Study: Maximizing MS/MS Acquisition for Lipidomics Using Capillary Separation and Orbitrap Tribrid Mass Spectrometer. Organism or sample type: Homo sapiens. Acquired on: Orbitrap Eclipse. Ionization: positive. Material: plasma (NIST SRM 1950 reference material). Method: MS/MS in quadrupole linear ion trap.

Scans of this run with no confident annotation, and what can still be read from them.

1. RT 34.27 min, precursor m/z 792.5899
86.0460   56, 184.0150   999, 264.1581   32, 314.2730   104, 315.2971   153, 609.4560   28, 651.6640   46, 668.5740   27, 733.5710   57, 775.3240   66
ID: Likely the lipid PC 38:4 (C46H84NO8P, [M+H-H2O]+).
Peak formulas, by exact mass: 184.0150: C7H7NO3P+

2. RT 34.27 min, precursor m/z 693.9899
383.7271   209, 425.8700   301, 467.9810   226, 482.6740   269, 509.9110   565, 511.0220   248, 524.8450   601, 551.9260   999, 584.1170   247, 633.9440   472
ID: Likely inorganic or metal-containing ion.

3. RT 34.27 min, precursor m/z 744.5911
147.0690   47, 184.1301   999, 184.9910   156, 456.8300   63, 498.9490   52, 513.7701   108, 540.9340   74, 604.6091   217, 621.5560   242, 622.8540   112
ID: Best ion formula, uncertain: C42H83NO7P+. This ion alone may not settle the call. Much of the strong signal is not assigned to this ion.

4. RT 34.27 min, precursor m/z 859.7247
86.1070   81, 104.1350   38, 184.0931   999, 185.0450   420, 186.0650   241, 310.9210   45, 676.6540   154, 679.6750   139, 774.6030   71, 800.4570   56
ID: Best ion formula, uncertain: C49H100N2O7P+. This scan alone may not settle the call.

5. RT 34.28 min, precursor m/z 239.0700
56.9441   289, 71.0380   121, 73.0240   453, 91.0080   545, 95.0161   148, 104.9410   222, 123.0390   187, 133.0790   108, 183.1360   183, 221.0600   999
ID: Best ion formula, uncertain: C15H11O3+.

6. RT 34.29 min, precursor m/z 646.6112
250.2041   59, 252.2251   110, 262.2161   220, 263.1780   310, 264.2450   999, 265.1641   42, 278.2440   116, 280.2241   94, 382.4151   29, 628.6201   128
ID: Best ion formula, uncertain: C40H81NNaO3+. This ion alone may not settle the call.
Peak formulas, by exact mass: 280.2241: C15H31NNaO2+ | 278.2440: C16H33NNaO+

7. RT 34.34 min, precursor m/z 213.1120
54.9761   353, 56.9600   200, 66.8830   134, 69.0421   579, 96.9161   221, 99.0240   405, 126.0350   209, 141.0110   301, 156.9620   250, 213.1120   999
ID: Unassigned.

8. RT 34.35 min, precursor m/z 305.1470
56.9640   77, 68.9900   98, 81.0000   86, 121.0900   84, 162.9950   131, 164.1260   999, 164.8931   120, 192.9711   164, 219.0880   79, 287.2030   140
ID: Best ion formula, uncertain: C14H22N2NaO4+. This ion alone may not settle the call. Much of the strong signal is not assigned to this ion.

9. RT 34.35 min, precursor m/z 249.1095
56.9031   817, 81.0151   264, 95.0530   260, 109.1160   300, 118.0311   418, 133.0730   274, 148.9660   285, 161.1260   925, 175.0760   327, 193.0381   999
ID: Best ion formula, uncertain: C12H18NaO4+. This ion alone may not settle the call. Much of the strong signal is not assigned to this ion.

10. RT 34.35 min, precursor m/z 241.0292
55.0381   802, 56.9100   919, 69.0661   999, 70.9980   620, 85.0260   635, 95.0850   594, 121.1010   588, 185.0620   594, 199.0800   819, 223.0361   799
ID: Not annotated.

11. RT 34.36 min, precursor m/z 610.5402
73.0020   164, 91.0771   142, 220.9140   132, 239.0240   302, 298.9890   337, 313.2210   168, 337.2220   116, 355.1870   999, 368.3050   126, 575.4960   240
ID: Best ion formula, uncertain: C37H72NO5+.

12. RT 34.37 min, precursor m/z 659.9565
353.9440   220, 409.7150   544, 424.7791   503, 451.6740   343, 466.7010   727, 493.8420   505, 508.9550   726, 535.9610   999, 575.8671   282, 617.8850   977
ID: Likely inorganic or metal-containing ion.

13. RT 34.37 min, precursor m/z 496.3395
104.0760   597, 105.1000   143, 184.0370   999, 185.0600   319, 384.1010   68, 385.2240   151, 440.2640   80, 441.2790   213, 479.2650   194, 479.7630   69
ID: Best ion formula, uncertain: C24H51NO7P+.
Peak formulas, by exact mass: 185.0600: C12H9O2+ | 184.0370: C4H11NO5P+

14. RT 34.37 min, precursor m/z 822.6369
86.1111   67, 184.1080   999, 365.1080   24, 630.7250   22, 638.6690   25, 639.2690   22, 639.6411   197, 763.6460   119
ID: Best ion formula, uncertain: C48H89NO7P+. This scan alone may not settle the call.
Peak formulas, by exact mass: 639.6411: C45H83O+

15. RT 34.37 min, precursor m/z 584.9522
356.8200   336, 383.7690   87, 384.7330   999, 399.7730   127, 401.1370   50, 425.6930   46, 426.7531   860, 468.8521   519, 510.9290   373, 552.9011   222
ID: Likely inorganic or metal-containing ion.

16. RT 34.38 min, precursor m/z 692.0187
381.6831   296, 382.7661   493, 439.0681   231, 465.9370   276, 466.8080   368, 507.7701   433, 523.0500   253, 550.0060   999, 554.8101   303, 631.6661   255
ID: Likely inorganic or metal-containing ion.

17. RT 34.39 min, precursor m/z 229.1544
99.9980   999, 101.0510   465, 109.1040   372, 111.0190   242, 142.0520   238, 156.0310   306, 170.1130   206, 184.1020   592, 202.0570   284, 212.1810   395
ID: Best ion formula, uncertain: C11H21N2O3+. This scan alone may not settle the call. Much of the strong signal is not assigned to this ion.

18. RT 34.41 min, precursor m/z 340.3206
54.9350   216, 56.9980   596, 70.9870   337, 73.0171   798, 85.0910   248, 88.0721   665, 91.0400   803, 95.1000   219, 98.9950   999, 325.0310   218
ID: Ion formula C21H42NO2+; adduct and structure open. This scan alone may not settle the call. Much of the strong signal is not assigned to this ion.

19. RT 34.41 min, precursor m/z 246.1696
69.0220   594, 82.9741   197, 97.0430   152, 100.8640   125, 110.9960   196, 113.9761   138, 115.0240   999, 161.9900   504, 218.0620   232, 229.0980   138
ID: Best ion formula, uncertain: C12H24NO4+. Much of the strong signal is not assigned to this ion.

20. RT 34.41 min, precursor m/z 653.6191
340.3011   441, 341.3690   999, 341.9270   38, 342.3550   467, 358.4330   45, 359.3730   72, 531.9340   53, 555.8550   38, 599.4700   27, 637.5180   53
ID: Best ion formula, uncertain: C40H81N2O4+. This scan alone may not settle the call. Much of the strong signal is not assigned to this ion.

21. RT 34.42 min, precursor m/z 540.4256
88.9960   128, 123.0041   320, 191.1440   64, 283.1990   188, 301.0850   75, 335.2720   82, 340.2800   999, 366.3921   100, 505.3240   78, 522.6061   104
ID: Best ion formula, uncertain: C31H58NO6+. This scan alone may not settle the call.

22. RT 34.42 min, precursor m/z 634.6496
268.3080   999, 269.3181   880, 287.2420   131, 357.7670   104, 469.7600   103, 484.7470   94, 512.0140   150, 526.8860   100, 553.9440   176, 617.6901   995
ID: Best ion formula, uncertain: C42H84NO2+. Much of the strong signal is not assigned to this ion.

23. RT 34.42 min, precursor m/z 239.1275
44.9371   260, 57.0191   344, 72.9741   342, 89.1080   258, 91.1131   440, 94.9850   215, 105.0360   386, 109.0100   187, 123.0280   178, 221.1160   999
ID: Precursor loses H2O to 221.1160.

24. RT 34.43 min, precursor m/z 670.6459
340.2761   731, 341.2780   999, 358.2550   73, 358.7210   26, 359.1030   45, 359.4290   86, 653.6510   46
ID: Best ion formula, uncertain: C40H84N3O4+. This ion alone may not settle the call.
Peak formulas, by exact mass: 341.2780: C19H37N2O3+ | 340.2761: C24H36O+•

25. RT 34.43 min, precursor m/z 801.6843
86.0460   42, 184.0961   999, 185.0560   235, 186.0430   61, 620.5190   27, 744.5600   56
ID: Best ion formula, uncertain: C46H94N2O6P+.
Peak formulas, by exact mass: 184.0961: C9H14NO3+

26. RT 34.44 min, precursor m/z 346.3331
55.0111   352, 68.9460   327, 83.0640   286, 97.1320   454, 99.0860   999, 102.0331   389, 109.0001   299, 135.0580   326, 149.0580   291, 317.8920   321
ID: Unknown.

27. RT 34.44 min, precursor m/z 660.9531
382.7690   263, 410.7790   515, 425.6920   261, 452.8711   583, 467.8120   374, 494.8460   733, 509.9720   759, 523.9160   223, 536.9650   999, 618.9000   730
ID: Likely inorganic or metal-containing ion.

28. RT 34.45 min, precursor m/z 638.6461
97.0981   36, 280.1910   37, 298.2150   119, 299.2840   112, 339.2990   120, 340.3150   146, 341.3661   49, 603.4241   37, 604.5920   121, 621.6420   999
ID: Ranked ion formulas (unconfirmed): C41H84NO3+ 0.18.

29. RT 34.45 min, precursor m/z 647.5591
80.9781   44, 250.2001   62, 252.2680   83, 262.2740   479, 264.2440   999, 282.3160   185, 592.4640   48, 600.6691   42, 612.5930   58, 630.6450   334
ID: Best ion formula, uncertain: C39H76NaO5+.

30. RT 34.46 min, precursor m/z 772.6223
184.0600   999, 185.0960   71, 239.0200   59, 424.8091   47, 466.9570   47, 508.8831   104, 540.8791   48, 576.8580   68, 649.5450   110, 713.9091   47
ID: A weak lead: PC 36:0, C44H88NO8P, [M+H-H2O]+.
Peak formulas, by exact mass: 185.0960: C13H13O+ | 184.0600: C8H10NO4+
